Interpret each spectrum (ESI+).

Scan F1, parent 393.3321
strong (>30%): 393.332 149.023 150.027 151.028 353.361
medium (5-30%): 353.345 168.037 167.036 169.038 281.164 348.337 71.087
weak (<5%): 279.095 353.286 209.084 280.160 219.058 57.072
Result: Ion formula probably C25H45O3+. Possibly formed in the source. RT 5.2 min.

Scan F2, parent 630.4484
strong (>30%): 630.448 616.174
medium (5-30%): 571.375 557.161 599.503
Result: Ion formula probably C32H66NNaO7P+. A better scan would help confirm this. RT 5.3 min.

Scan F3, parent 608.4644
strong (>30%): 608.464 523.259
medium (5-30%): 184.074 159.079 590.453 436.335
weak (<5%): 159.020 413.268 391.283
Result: Ion formula C32H67NO7P+; adduct and structure open. RT 5.4 min.

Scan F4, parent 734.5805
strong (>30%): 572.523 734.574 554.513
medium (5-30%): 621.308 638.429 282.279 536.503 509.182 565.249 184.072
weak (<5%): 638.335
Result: Losses from the precursor: C6H12O6 to 554.513. Formula candidates: C40H80NO10+ 0.09. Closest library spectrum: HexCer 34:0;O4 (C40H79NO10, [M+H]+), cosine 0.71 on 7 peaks; too weak to name it. RT 5.7 min.

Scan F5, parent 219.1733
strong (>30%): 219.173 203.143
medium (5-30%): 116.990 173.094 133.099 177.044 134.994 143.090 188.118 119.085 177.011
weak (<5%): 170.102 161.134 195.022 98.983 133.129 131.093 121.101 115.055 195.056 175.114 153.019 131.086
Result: Ion formula probably C15H23O+. RT 5.7 min.

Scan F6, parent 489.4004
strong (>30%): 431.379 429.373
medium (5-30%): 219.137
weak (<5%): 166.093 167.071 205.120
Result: Formula candidates: C30H53N2O3+ 0.18. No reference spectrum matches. RT 5.5 min.

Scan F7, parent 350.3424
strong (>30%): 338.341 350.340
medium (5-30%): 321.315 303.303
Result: Ion formula probably C23H44NO+. (p = 0.64). RT 4.5 min.
Peak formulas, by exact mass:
- 303.303 C22H39+ loss of CH5NO
- 321.315 C22H41O+ loss of CH3N
- 350.340 precursor

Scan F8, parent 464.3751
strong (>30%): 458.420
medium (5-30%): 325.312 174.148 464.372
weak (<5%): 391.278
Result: Ion formula probably C28H50NO4+. A better scan would help confirm this. Much of the strong signal is not assigned to this ion. RT 5.0 min.

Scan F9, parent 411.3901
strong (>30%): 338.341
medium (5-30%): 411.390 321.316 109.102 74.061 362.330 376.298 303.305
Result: Ion formula probably C25H51N2O2+. (p = 0.62). RT 4.6 min.
Peak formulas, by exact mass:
- 74.061 C3H8NO+
- 109.102 C8H13+
- 303.305 C22H39+
- 321.316 C22H41O+ loss of C3H10N2O
- 338.341 C22H44NO+ loss of C3H7NO
- 411.390 precursor

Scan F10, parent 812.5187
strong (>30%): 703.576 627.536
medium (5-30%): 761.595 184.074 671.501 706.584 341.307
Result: Ion formula probably C45H76NNaO8P+. This ion alone may not settle the call. RT 5.9 min.

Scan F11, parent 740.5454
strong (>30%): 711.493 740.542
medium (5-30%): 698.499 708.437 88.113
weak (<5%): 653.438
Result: Losses from the precursor: C3H6 to 698.499. Low-mass fragments fit 88.113 C5H14N+. Formula: undetermined. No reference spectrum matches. RT 5.4 min.

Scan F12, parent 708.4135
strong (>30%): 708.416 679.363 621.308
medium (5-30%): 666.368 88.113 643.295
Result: Losses from the precursor: C3H6 to 666.368. Low-mass fragments fit 88.113 C5H14N+. Formula: undetermined. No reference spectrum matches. RT 5.0 min.

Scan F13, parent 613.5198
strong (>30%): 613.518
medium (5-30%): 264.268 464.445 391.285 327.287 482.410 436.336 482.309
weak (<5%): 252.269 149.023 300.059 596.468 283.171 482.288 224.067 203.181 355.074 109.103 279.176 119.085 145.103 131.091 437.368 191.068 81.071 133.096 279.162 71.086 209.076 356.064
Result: Ion formula probably C40H69O4+. A better scan would help confirm this. RT 5.6 min.

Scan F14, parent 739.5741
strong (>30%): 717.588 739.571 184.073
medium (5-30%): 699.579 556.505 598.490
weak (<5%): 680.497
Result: Ion formula probably C40H81N2NaO6P+. Much of the strong signal is not assigned to this ion. RT 5.8 min.

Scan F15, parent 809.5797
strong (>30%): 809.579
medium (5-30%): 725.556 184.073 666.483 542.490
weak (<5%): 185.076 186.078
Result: Ion formula probably C45H82N2O8P+. (p = 0.61). RT 6.0 min.
Peak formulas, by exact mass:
- 184.073 C5H15NO4P+
- 666.483 C38H69NO6P+
- 725.556 C41H78N2O6P+ loss of C4H4O2
- 809.579 precursor

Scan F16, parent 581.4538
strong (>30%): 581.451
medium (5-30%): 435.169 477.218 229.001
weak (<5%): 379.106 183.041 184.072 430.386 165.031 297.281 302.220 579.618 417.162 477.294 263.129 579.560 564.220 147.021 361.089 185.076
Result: Ion formula C36H62NaO4+; adduct and structure open. This ion alone may not settle the call. RT 4.0 min.

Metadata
Organism: Mus musculus
Study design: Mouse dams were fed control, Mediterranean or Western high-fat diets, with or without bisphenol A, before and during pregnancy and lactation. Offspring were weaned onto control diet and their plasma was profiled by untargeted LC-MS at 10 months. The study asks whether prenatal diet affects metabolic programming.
Sample metadata: treatment: maternal control diet plus BPA; material: plasma; time: 10 months
Dataset: Metabolomics Workbench ST000670 - GNPS - Exposure to high fat diets and bisphenol
